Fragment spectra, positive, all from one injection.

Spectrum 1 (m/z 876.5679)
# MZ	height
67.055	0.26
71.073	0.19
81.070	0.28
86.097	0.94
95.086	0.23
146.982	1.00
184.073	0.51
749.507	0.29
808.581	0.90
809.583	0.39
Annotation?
By mass alone: 95.086 C7H11+, 86.097 C5H12N+, 81.070 C6H9+, 67.055 C5H7+. It comes off at 5.6 min.

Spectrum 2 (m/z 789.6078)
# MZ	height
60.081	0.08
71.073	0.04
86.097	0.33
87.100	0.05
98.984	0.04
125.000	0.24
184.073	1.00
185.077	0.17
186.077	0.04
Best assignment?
By mass alone: 86.097 C5H12N+, 60.081 C3H10N+. It comes off at 4.5 min.

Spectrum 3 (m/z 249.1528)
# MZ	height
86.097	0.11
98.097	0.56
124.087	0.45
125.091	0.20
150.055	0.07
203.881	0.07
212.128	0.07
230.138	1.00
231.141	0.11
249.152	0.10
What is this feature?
Unknown. It comes off at 5.8 min.

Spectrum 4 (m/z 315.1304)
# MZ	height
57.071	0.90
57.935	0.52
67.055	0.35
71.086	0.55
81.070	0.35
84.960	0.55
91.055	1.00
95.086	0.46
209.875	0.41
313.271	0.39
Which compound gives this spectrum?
By mass alone: 95.086 C7H11+, 91.055 C7H7+, 81.070 C6H9+, 71.086 C5H11+, 67.055 C5H7+, 57.071 C4H9+. Commonly read as 91.055 (benzyl or tropylium), though other structures fit. It comes off at 5.8 min.

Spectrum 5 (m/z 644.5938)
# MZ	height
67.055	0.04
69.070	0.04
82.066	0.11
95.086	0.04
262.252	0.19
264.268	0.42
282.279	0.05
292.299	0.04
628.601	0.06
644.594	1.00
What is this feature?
Tentatively the lipid Cer 40:1;O2 (C40H79NO3, [M+Na]+). It comes off at 5.3 min.
Fragment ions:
- 67.055 C5H7+
- 69.070 C5H9+
- 82.066 C5H8N+
- 95.086 C7H11+
- 282.279 C18H36NO+
- 644.594 C40H79NNaO3+ precursor

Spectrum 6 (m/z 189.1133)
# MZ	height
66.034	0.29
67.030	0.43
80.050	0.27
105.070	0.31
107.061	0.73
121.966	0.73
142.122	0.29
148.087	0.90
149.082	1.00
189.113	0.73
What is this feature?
Ion formula probably C10H13N4+. Another ion of the same compound would help confirm this. It comes off at 4.8 min.
Fragment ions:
- 66.034 C4H4N+ (loss of C6H9N3)
- 67.030 C3H3N2+ (loss of C7H10N2)
- 80.050 C5H6N+ (loss of C5H7N3)
- 105.070 C8H9+ (loss of C2H4N4)
- 107.061 C6H7N2+ (loss of C4H6N2)
- 148.087 C8H10N3+ (loss of C2H3N)
- 149.082 C7H9N4+ (loss of C3H4)
- 189.113 C10H13N4+ precursor

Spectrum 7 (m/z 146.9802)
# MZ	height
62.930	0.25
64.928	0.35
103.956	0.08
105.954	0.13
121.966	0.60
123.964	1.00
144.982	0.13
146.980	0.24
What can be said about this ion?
Reads as inorganic or metal-containing ion. It comes off at 4.7 min.

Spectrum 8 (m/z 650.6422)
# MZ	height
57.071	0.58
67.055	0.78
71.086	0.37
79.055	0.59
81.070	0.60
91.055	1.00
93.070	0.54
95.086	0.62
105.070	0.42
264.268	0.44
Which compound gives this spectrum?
Probably Cer 42:1;O2, C42H83NO3, as [M+H]+. It comes off at 4.4 min.
Fragment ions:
- 57.071 C4H9+
- 67.055 C5H7+
- 71.086 C5H11+
- 79.055 C6H7+
- 81.070 C6H9+
- 91.055 C7H7+
- 93.070 C7H9+
- 95.086 C7H11+
- 105.070 C8H9+
- 264.268 C18H34N+

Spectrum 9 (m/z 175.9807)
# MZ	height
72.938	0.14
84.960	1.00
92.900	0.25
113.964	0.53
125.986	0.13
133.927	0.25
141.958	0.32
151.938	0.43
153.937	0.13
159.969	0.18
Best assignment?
Reads as inorganic or metal-containing ion. It comes off at 5.8 min.

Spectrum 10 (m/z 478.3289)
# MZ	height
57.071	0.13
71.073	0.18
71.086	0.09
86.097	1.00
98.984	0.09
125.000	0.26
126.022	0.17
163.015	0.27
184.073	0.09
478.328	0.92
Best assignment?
Probably LPC 16:0, C24H50NO7P, as [M+H-H2O]+. It comes off at 5.8 min.
Fragment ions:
- 57.071 C4H9+
- 71.086 C5H11+
- 86.097 C5H12N+
- 98.984 H4O4P+
- 125.000 C2H6O4P+
- 163.015 C5H8O4P+
- 184.073 C5H15NO4P+
- 478.328 C24H49NO6P+ precursor

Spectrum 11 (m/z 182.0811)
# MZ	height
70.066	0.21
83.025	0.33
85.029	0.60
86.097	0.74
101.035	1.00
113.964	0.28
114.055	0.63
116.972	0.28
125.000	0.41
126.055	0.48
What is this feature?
C9H12NO3+; most likely C9H11NO3 as [M+H]+. No structure assigned. It comes off at 4.7 min.

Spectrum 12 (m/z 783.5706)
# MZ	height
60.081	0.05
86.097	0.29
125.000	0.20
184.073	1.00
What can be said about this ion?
Probably PC 36:4, C44H80NO8P, as [M+H]+. What was isolated is the M+1 isotope of that ion. It comes off at 4.4 min.

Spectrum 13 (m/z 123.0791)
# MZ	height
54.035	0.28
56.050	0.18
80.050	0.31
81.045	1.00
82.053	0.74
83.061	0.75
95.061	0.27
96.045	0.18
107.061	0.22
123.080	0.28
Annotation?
By mass alone: 107.061 C6H7N2+, 95.061 C5H7N2+, 83.061 C4H7N2+, 81.045 C4H5N2+, 80.050 C5H6N+, 56.050 C3H6N+, 54.035 C3H4N+. It comes off at 4.5 min.

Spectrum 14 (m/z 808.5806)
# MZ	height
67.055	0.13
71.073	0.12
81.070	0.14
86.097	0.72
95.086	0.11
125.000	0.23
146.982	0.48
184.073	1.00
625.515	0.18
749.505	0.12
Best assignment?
Ion formula probably C44H84NNaO8P+. It comes off at 5.5 min.
Fragment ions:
- 67.055 C5H7+
- 81.070 C6H9+
- 86.097 C5H12N+
- 95.086 C7H11+
- 146.982 C2H5NaO4P+

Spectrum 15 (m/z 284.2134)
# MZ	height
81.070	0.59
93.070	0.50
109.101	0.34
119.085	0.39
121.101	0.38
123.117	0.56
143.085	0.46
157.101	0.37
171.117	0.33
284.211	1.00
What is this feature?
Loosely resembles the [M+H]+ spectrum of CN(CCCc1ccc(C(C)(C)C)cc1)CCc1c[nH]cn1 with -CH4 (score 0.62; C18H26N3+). By mass alone: 171.117 C13H15+, 157.101 C12H13+, 143.085 C11H11+, 123.117 C9H15+, 121.101 C9H13+, 119.085 C9H11+, 109.101 C8H13+, 93.070 C7H9+, 81.070 C6H9+. It comes off at 5.4 min.

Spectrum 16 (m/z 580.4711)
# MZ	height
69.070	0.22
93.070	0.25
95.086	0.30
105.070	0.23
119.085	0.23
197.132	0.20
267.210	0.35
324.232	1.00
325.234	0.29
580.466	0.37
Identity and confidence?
Formula candidates: C38H62NO3+, score 0.71. Under C38H62NO3+: main product ions: 324.232 C22H30NO+, 267.210 C20H27+, 197.132 C15H17+, 119.085 C9H11+, 105.070 C8H9+, 95.086 C7H11+, 93.070 C7H9+, 69.070 C5H9+. It comes off at 5.3 min.

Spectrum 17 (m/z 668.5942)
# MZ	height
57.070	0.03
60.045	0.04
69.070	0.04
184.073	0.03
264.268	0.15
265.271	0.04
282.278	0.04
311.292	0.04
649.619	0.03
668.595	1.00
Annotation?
Tentatively the lipid Cer 42:3;O2 (C42H79NO3, [M+Na]+). This scan alone may not settle the call. It comes off at 4.9 min.
Fragment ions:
- 57.070 C4H9+
- 60.045 C2H6NO+
- 69.070 C5H9+
- 282.278 C18H36NO+
- 668.595 C42H79NNaO3+ precursor

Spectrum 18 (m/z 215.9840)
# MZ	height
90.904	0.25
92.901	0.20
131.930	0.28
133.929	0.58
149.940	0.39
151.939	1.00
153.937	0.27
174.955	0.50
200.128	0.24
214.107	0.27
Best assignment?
Reads as inorganic or metal-containing ion. This scan alone may not settle the call. It comes off at 5.8 min.

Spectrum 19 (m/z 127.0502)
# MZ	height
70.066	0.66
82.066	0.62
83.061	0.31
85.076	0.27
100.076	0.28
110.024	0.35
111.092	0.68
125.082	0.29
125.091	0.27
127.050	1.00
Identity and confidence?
C5H7N2O2+; most likely C5H6N2O2 as [M+H]+. No structure assigned. It comes off at 4.9 min.

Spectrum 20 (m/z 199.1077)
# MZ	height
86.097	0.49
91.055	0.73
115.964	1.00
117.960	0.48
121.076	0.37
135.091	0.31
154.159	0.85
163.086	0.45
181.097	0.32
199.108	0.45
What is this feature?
Ion formula probably C9H15N2O3+. This spectrum alone may not be enough to confirm it. It comes off at 5.7 min.
Fragment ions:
- 86.097 C5H12N+ (loss of C4H3NO3)
- 91.055 C7H7+ (loss of C2H8N2O3)
- 121.076 C7H9N2+ (loss of C2H6O3)
- 135.091 C8H11N2+ (loss of CH2O2 + H2O)
- 163.086 C9H11N2O+ (loss of 2 H2O)
- 181.097 C9H13N2O2+ (loss of H2O)
- 199.108 C9H15N2O3+ precursor
Candidates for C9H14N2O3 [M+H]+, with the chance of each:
- 0.21 2-Methyl-3-(2',3',4'-trihydroxybutyl)pyrazine, Cc1nccnc1CC(O)C(O)CO
- 0.03 OCCc1cnc(CCO)c(CO)n1 (in silico)
- 0.76 none of these

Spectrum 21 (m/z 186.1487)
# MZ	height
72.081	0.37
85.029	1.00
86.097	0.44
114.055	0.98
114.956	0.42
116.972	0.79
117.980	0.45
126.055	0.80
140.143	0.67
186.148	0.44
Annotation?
C10H20NO2+; most likely C10H19NO2 as [M+H]+. No structure assigned. It comes off at 5.0 min.

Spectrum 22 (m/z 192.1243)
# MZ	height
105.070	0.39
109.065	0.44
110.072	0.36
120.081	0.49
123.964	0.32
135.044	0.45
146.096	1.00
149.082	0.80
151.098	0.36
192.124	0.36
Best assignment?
Ion formula probably C9H14N5+. This scan alone may not settle the call. It comes off at 5.2 min.
Fragment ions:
- 110.072 C5H8N3+ (loss of C4H6N2)
- 149.082 C7H9N4+ (loss of C2H5N)
- 151.098 C7H11N4+ (loss of C2H3N)
- 192.124 C9H14N5+ precursor

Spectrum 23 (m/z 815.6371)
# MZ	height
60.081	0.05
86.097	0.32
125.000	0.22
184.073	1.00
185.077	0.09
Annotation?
By mass alone: 86.097 C5H12N+, 60.081 C3H10N+. It comes off at 5.7 min.

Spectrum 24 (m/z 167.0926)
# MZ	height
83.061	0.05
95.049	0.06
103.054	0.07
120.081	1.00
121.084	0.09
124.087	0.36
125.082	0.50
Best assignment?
Ion formula C7H11N4O+; adduct and structure open. Much of the strong signal is not assigned to this ion. It comes off at 5.3 min.

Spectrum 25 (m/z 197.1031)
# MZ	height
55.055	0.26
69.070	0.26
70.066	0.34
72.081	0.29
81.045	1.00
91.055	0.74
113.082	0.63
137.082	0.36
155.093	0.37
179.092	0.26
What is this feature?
Ion formula probably C8H13N4O2+. It comes off at 4.5 min.
Fragment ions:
- 55.055 C4H7+ (loss of C4H6N4O2)
- 69.070 C5H9+ (loss of C3H4N4O2)
- 70.066 C4H8N+ (loss of C4H5N3O2)
- 72.081 C4H10N+ (loss of C4H3N3O2)
- 81.045 C4H5N2+ (loss of C4H8N2O2)
- 113.082 C4H9N4+ (loss of C4H4O2)
- 137.082 C6H9N4+ (loss of C2H4O2)
- 155.093 C6H11N4O+ (loss of C2H2O)
- 179.092 C8H11N4O+ (loss of H2O)

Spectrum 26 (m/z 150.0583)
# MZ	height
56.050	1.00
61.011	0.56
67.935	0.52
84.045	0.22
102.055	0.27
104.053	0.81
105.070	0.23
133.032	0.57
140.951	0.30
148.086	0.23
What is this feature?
Likely Methionine, CSCCC(N)C(=O)O (C5H11NO2S, [M+H]+). It comes off at 5.7 min.
Fragment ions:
- 56.050 C3H6N+ (loss of C2H6O2S)
- 61.011 C2H5S+ (loss of C3H7NO2)
- 84.045 C4H6NO+ (loss of CH6OS)
- 102.055 C4H8NO2+ (loss of CH4S)
- 104.053 C4H10NS+ (loss of CH2O2)
- 133.032 C5H9O2S+ (loss of NH3)
Candidates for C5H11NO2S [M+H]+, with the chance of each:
- 0.86 Methionine, CSCCC(N)C(=O)O
- 0.14 none of these

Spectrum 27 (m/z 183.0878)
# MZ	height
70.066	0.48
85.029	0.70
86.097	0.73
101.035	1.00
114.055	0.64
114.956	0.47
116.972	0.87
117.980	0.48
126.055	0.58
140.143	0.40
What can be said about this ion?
By mass alone: 114.055 C5H8NO2+, 101.035 C3H5N2O2+, 86.097 C5H12N+, 70.066 C4H8N+. Commonly read as 86.097 (leucine or isoleucine immonium), 70.066 (proline immonium), though other structures fit. It comes off at 5.1 min.

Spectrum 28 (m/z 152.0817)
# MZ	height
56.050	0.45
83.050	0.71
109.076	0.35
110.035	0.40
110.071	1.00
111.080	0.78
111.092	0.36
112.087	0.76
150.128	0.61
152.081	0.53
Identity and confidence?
Ion formula probably C7H10N3O+. It comes off at 4.5 min.
Fragment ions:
- 56.050 C3H6N+ (loss of C4H4N2O)
- 83.050 C5H7O+ (loss of C2H3N3)
- 109.076 C6H9N2+ (loss of HNCO)
- 110.035 C4H4N3O+ (loss of C3H6)
- 110.071 C5H8N3+ (loss of C2H2O)
- 152.081 C7H10N3O+ precursor

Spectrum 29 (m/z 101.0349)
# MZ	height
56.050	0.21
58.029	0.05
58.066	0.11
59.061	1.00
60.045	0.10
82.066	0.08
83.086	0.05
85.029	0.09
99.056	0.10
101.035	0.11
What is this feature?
C3H5N2O2+; most likely C3H4N2O2 as [M+H]+. No structure assigned. Much of the strong signal is not assigned to this ion. It comes off at 5.4 min.

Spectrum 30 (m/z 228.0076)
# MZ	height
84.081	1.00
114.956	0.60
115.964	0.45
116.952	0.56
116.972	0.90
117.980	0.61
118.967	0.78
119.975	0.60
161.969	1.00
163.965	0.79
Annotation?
Reads as inorganic or metal-containing ion. This scan alone may not settle the call. It comes off at 5.8 min.

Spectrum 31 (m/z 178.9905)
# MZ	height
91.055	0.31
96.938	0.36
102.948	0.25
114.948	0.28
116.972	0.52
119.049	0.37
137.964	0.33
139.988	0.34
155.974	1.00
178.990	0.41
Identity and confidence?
Reads as inorganic or metal-containing ion. It comes off at 5.6 min.

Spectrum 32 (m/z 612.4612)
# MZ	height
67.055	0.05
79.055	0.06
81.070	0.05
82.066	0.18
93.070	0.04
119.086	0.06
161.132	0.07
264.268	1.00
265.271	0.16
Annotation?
Formula candidates: C38H62NO5+, score 0.50. Under C38H62NO5+: assigned ions: 264.268 C18H34N+, 161.132 C12H17+, 119.086 C9H11+, 93.070 C7H9+, 81.070 C6H9+, 79.055 C6H7+, 67.055 C5H7+. It comes off at 5.3 min.

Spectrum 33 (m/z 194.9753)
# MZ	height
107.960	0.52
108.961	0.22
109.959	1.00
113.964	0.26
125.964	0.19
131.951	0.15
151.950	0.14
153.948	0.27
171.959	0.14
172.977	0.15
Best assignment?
Reads as inorganic or metal-containing ion. It comes off at 5.8 min.

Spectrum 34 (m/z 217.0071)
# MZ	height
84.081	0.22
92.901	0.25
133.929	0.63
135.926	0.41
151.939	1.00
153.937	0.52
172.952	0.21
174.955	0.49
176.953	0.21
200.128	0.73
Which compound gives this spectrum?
Reads as inorganic or metal-containing ion. It comes off at 5.8 min.

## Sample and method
Organism or sample type: Mus musculus
Mass spectrometer: Q Exactive Plus
Study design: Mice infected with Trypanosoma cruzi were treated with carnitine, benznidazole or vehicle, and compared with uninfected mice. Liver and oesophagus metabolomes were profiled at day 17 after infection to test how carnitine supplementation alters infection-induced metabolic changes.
Sample: time: 17 days after infection; health: acute Chagas disease; treatment: infected, vehicle (water); material: liver; strain: C3H/HeJ; method: C8 column, positive mode, Q Exactive Plus
Data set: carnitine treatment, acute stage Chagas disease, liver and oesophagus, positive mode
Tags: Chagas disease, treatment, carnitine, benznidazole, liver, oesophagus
